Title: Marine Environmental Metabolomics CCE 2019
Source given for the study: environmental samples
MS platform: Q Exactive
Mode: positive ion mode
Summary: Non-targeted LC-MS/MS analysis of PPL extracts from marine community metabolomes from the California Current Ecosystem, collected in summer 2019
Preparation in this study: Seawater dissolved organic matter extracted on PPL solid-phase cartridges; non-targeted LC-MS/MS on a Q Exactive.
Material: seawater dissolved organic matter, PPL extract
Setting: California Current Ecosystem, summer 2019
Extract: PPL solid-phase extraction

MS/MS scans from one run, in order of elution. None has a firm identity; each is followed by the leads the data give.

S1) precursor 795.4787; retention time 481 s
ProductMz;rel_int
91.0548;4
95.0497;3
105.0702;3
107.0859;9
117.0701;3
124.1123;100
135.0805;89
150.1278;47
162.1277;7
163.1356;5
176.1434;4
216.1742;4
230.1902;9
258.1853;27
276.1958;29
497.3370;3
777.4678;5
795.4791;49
Low-mass fragments fit 162.1277 C11H16N+, 150.1278 C10H16N+, 135.0805 C9H11O+, 124.1123 C8H14N+, 107.0859 C8H11+.

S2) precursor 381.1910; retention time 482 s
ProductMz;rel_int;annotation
107.0858;62;C8H11+
109.0653;52;C7H9O+
119.0857;51;C9H11+
123.0808;48;C8H11O+
131.0859;48;C10H11+
135.0803;48;C9H11O+
157.1011;50;C12H13+
175.1117;49;C12H15O+
177.1275;60;C12H17O+
188.0705;100;
229.1226;57;C15H17O2+
257.1537;51;C17H21O2+
271.1314;50;
285.1473;57;
303.1579;72;
331.1525;50;
346.1711;60;
364.1835;85;
Best ion formula, uncertain: C20H29O7+. Confidence 0.63.

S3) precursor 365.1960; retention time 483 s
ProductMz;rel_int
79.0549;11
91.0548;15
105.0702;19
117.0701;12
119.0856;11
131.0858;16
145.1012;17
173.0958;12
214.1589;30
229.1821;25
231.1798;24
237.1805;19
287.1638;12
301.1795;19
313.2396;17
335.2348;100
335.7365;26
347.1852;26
Ion C20H29O6+, likely [M+H]+ of C20H28O6; structure open.

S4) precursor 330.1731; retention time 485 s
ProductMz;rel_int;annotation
79.0549;22;C6H7+
81.0705;24;C6H9+
93.0704;33;C7H9+
95.0861;29;C7H11+
107.0859;32;C8H11+
109.1016;16;C8H13+
119.0857;15;C9H11+
121.1014;58;C9H13+
126.0221;100;C2H8NO3S+
131.0858;21;C10H11+
133.1012;18;C10H13+
145.1012;25;
163.1482;26;C12H19+
177.1638;16;C13H21+
187.1482;51;C14H19+
205.1588;66;C14H21O+
253.1066;17;
330.1744;30;C16H28NO4S+ (precursor)
Tentatively the lipid FA 14:3 amide of taurine (C16H27NO4S, [M+H]+). Confidence 0.69.

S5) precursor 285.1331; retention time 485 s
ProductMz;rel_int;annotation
105.0703;14;C8H9+
107.0859;5;C8H11+
119.0858;10;C9H11+
123.0807;9;C8H11O+
133.0651;6;C9H9O+
135.0806;9;C9H11O+
147.0805;13;C10H11O+
149.0962;12;C10H13O+
151.0755;25;C9H11O2+
165.0912;15;C10H13O2+
175.0756;8;C11H11O2+
179.0703;94;C10H11O3+
193.0861;34;C11H13O3+ loss of C3H8O3
207.1012;11;C12H15O3+ loss of C2H6O3
221.0809;32;C12H13O4+ loss of C2H8O2
225.1116;100;
239.0908;22;
253.1070;69;C13H17O5+ loss of CH4O
Ion C14H21O6+, likely [M+H]+ of C14H20O6; structure open. Confidence 0.99.

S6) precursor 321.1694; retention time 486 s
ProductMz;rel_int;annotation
107.0858;25;C8H11+
145.1012;34;
159.1168;26;C12H15+
173.0962;27;C12H13O+
173.1323;24;C13H17+
187.1119;27;C13H15O+
201.1273;27;C14H17O+
203.1067;23;C13H15O2+
215.1070;28;C14H15O2+
215.1430;28;C15H19O+
243.1377;47;C16H19O2+ loss of C2H6O3
257.1535;42;C17H21O2+ loss of CH2O2 + H2O
261.1483;42;C16H21O3+ loss of C2H4O2
275.1649;37;C17H23O3+ loss of CH2O2
285.1488;27;C18H21O3+ loss of 2 H2O
289.1444;27;C17H21O4+ loss of CH4O
303.1599;65;C18H23O4+ loss of H2O
321.1705;100;C18H25O5+ (precursor)
Ion C18H25O5+, likely [M+H]+ of C18H24O5; structure open. Confidence 0.87.

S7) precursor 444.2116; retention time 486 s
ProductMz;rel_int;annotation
100.0398;3;
119.0858;4;
135.0805;8;C9H11O+
145.1015;4;
147.0806;6;C10H11O+
161.0960;8;C11H13O+
173.0962;21;C12H13O+
180.1379;4;
229.1231;3;
234.1126;100;C13H16NO3+
317.1381;3;
377.1584;5;
395.1712;4;
406.2953;56;
408.3022;8;
409.1849;3;
427.1865;28;C23H27N2O6+ loss of NH3
444.2066;3;
Ion C23H30N3O6+, likely [M+NH4]+ of C23H26N2O6; structure open. Confidence 0.73.
Structure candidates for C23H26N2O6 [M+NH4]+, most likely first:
  CC(C)(c1ccc(OCC2CNC(=O)O2)cc1)c1ccc(OCC2CNC(=O)O2)cc1: 0.43
  something else: 0.57

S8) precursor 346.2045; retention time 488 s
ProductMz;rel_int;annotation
107.0496;7;C7H7O+
107.0860;3;
108.0530;4;
110.0604;9;C6H8NO+
128.0708;5;C6H10NO2+
135.0806;100;C9H11O+
136.0839;81;
158.0634;9;C7H12NOS+
162.0997;3;
173.0959;7;C12H13O+
174.0997;8;
176.0741;25;C7H14NO2S+
194.0845;16;C7H16NO3S+
234.1125;28;
235.1158;55;C14H19OS+
298.2013;10;C16H28NO4+ loss of CH4S
328.1944;6;C17H30NO3S+ loss of H2O
346.2043;15;C17H32NO4S+ (precursor)
Best ion formula, uncertain: C17H32NO4S+. A better scan would help confirm this. Confidence 0.85.

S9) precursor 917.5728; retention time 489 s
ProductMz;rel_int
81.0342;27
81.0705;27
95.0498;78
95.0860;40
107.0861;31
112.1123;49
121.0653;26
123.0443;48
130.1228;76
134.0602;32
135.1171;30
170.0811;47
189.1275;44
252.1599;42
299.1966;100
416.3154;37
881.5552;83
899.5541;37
Losses from the precursor: 2 H2O to 881.5552. Low-mass fragments fit 135.1171 C10H15+, 134.0602 C8H8NO+, 130.1228 C7H16NO+, 123.0443 C7H7O2+, 121.0653 C8H9O+, 112.1123 C7H14N+, 107.0861 C8H11+, 95.0860 C7H11+, 95.0498 C6H7O+, 81.0705 C6H9+.

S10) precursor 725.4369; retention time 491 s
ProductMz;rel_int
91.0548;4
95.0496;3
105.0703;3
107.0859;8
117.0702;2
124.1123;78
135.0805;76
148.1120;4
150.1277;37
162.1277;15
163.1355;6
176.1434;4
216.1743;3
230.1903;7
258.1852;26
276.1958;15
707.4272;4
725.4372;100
Candidate ion formulas, none certain: C41H61N2O9+ 0.60. Top candidate: [M+H]+ of C41H60N2O9. If C41H61N2O9+: peaks explained: 707.4272 C41H59N2O8+, 276.1958 C17H26NO2+, 258.1852 C17H24NO+, 230.1903 C16H24N+, 216.1743 C15H22N+, 176.1434 C12H18N+, 162.1277 C11H16N+, 150.1277 C10H16N+, 148.1120 C10H14N+, 135.0805 C9H11O+, 124.1123 C8H14N+, 107.0859 C8H11+, 91.0548 C7H7+.

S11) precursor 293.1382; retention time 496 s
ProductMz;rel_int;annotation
81.0705;84;C6H9+
95.0861;97;C7H11+
133.1012;67;C10H13+
145.1013;80;
159.1170;86;C12H15+
161.0963;67;C11H13O+
173.0961;97;C12H13O+
173.1325;80;C13H17+
187.1118;93;C13H15O+
201.0907;71;C13H13O2+ loss of C3H8O3
201.1276;67;C14H17O+ loss of C2H4O4
215.1073;85;C14H15O2+ loss of C2H6O3
219.1373;79;
233.1169;85;C14H17O3+ loss of C2H4O2
275.1286;67;C16H19O4+ loss of H2O
275.1642;100;
275.2005;68;
293.1398;97;C16H21O5+ (precursor)
Composition C16H21O5+; not identified further. Confidence 1.00.

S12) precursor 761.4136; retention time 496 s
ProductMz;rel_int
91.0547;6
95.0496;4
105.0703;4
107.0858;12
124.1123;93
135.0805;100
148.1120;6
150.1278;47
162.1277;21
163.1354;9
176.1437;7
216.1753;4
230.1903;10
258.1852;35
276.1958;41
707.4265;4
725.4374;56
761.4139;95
Low-mass fragments fit 162.1277 C11H16N+, 150.1278 C10H16N+, 135.0805 C9H11O+, 124.1123 C8H14N+, 107.0858 C8H11+, 91.0547 C7H7+.

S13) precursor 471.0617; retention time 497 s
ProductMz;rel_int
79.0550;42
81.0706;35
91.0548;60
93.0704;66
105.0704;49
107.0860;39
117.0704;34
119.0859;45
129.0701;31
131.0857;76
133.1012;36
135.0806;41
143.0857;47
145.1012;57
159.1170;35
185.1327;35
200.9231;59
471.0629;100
Candidate ion formulas, none certain: C15H19O17+ 0.88. If C15H19O17+: assigned ions: 135.0806 C9H11O+, 131.0857 C10H11+, 129.0701 C10H9+, 119.0859 C9H11+, 117.0704 C9H9+, 107.0860 C8H11+, 105.0704 C8H9+, 93.0704 C7H9+, 91.0548 C7H7+, 81.0706 C6H9+, 79.0550 C6H7+.

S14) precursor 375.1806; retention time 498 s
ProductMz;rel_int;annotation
81.0705;20;C6H9+
93.0704;27;C7H9+
95.0860;24;C7H11+
105.0701;24;C8H9+
107.0861;22;C8H11+
109.0653;24;C7H9O+
119.0858;29;C9H11+
133.1012;29;C10H13+
145.1011;25;
157.1013;25;C12H13+
255.1384;23;C17H19O2+
269.1536;25;C18H21O2+
297.1491;28;C19H21O3+ loss of C2H6O3
315.1594;21;C19H23O4+ loss of C2H4O2
329.1750;25;C20H25O4+ loss of CH2O2
357.1688;30;
357.2057;25;
375.1808;100;C21H27O6+ (precursor)
Composition C21H27O6+; not identified further. Confidence 0.98.

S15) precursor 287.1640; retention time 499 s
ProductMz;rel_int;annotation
83.0498;44;C5H7O+
85.0290;29;C4H5O2+
109.0651;9;C7H9O+
125.0599;14;C7H9O2+
147.0806;9;C10H11O+
149.0962;11;C10H13O+
151.0755;15;C9H11O2+
191.0704;24;C11H11O3+ loss of C7H12
203.1432;29;C14H19O+ loss of C4H4O2
205.1224;46;C13H17O2+ loss of C5H6O
226.2166;55;
227.1434;12;C16H19O+ loss of C2H4O2
229.1223;10;C15H17O2+ loss of C3H6O
231.1015;11;C14H15O3+ loss of C4H8
241.1586;10;C17H21O+ loss of CH2O2
245.1536;22;C16H21O2+ loss of C2H2O
269.1536;14;C18H21O2+ loss of H2O
287.1641;100;C18H23O3+ (precursor)
Composition C18H23O3+; not identified further. Confidence 0.99.

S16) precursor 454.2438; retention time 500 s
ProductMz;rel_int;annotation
93.0705;41;C7H9+
107.0860;44;C8H11+
145.1013;47;
215.1070;43;C14H15O2+
229.1220;42;C15H17O2+
299.1282;41;
299.1642;45;
327.1599;51;C20H23O4+
341.1750;54;C21H25O4+
359.1477;46;
359.1862;63;C21H27O5+ loss of C2H9NO3
373.2021;49;C22H29O5+ loss of CH7NO3
387.1833;67;
401.1945;52;
405.1438;55;
405.1989;70;
419.1654;43;
419.2128;100;
Ion C23H36NO8+, likely [M+NH4]+ of C23H32O8; structure open. Class: Prenol lipids. Confidence 0.95.

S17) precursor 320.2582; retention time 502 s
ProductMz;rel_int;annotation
81.0703;3;C6H9+
95.0861;3;C7H11+
98.0969;11;C6H12N+
114.0912;4;C6H12NO+
156.1383;46;C9H18NO+
157.1008;4;C12H13+
171.1163;3;C13H15+
180.1746;5;C12H22N+
243.1385;3;
257.1534;8;
284.2362;5;
285.1494;8;
288.1249;3;
302.1806;4;
302.2134;4;
302.2832;5;
303.1598;18;
320.2582;100;C20H34NO2+ (precursor)
Ion C20H34NO2+, likely [M+H]+ of C20H33NO2; structure open. Confidence 0.82.

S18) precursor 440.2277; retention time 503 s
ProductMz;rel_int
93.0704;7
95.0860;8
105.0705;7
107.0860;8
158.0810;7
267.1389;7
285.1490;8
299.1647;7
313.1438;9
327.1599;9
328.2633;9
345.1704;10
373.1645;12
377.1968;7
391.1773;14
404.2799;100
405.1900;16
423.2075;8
Ion C22H34NO8+, likely [M+NH4]+ of C22H30O8; structure open. Much of the strong signal is not assigned to this ion.

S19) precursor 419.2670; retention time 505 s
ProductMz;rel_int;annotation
79.0549;14;C6H7+
81.0705;29;C6H9+
91.0548;14;C7H7+
95.0860;31;C7H11+
105.0703;15;C8H9+
109.1015;23;C8H13+
117.0703;15;C9H9+
119.0857;20;C9H11+
123.1170;14;C9H15+
131.0856;16;C10H11+
133.1013;16;C10H13+
142.0264;18;C2H9NO4P+
145.1012;16;
159.1170;13;C12H15+
243.2106;15;C18H27+
260.2374;100;C18H30N+
278.2480;22;C18H32NO+
301.8998;14;
Ion C20H40N2O5P+, likely [M+H]+ of C20H39N2O5P; structure open. Class: Organic phosphoric acids and derivatives. Confidence 0.89.
Structure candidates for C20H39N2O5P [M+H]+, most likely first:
  CCCCCCCC=CC=CCCC=CC(O)C(N)COP(=O)(O)OCCN (in silico): 0.18
  something else: 0.82

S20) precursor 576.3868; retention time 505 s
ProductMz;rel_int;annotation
81.0707;8;C6H9+
91.0549;8;C7H7+
95.0499;8;C6H7O+
104.1077;10;C5H14NO+
105.0706;9;C8H9+
109.0654;10;C7H9O+
119.0863;9;C9H11+
123.0811;7;C8H11O+
125.0606;7;C7H9O2+
133.1020;10;C10H13+
137.0602;7;C8H9O2+
143.0863;8;C11H11+
145.1020;8;
171.1175;7;C13H15+
184.0739;12;C10H11NNaO+
293.1719;18;
502.3487;49;
576.3890;100;C31H55NNaO7+ (precursor)
Ion C31H55NNaO7+, likely [M+Na]+ of C31H55NO7; structure open. A better scan would help confirm this. Confidence 0.83.

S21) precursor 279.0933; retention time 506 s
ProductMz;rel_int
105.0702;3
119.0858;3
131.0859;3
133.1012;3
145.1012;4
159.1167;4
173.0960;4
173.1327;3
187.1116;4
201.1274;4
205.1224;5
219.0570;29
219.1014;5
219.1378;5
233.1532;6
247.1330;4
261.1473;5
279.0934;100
Composition C18H16OP+; not identified further.

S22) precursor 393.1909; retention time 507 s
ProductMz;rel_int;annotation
81.0705;70;C6H9+
93.0705;73;C7H9+
107.0859;84;C8H11+
109.0653;80;C7H9O+
119.0858;88;C9H11+
133.1012;79;C10H13+
145.1011;68;
157.1015;77;C12H13+
227.1430;70;C16H19O+
241.1225;69;C16H17O2+
255.1373;80;
297.1485;79;C19H21O3+ loss of C2H8O4
315.1590;100;C19H23O4+ loss of C2H6O3
319.1176;100;C17H19O6+ loss of C4H10O
343.1543;84;C20H23O5+ loss of CH6O2
361.1661;75;C20H25O6+ loss of CH4O
375.1798;90;
376.1816;69;
Ion C21H29O7+, likely [M+H]+ of C21H28O7; structure open. Confidence 0.80.

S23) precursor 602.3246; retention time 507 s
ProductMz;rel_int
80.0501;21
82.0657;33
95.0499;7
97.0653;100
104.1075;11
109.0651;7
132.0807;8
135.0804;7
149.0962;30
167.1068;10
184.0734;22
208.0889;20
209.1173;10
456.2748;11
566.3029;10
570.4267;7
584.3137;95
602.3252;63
Candidate ion formulas, none certain: C33H49NO7P+ 0.60. Top candidate: [M+H]+ of C33H48NO7P. If C33H49NO7P+: fragments: 584.3137 C33H47NO6P+, 566.3029 C33H45NO5P+, 209.1173 C12H17O3+, 184.0734 C5H15NO4P+, 167.1068 C10H15O2+, 149.0962 C10H13O+, 135.0804 C9H11O+, 132.0807 C9H10N+, 109.0651 C7H9O+, 104.1075 C5H14NO+, 97.0653 C6H9O+, 95.0499 C6H7O+, 82.0657 C5H8N+, 80.0501 C5H6N+.

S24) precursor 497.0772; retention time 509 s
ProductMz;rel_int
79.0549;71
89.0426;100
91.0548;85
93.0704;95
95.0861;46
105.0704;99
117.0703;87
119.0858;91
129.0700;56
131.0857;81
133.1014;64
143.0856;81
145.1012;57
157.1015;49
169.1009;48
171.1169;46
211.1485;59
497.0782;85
Low-mass fragments fit 171.1169 C13H15+, 157.1015 C12H13+, 143.0856 C11H11+, 133.1014 C10H13+, 131.0857 C10H11+, 129.0700 C10H9+, 119.0858 C9H11+, 117.0703 C9H9+, 105.0704 C8H9+, 95.0861 C7H11+, 93.0704 C7H9+, 91.0548 C7H7+, 79.0549 C6H7+.

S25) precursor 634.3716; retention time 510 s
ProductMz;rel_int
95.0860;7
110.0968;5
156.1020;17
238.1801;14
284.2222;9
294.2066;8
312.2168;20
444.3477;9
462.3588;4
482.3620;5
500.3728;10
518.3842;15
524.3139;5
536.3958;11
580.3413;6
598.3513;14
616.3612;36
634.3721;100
Losses from the precursor: 2 H2O to 598.3513, 3 H2O to 580.3413, H3PO4 to 536.3958. Low-mass fragments fit 156.1020 C8H14NO2+, 110.0968 C7H12N+, 95.0860 C7H11+.
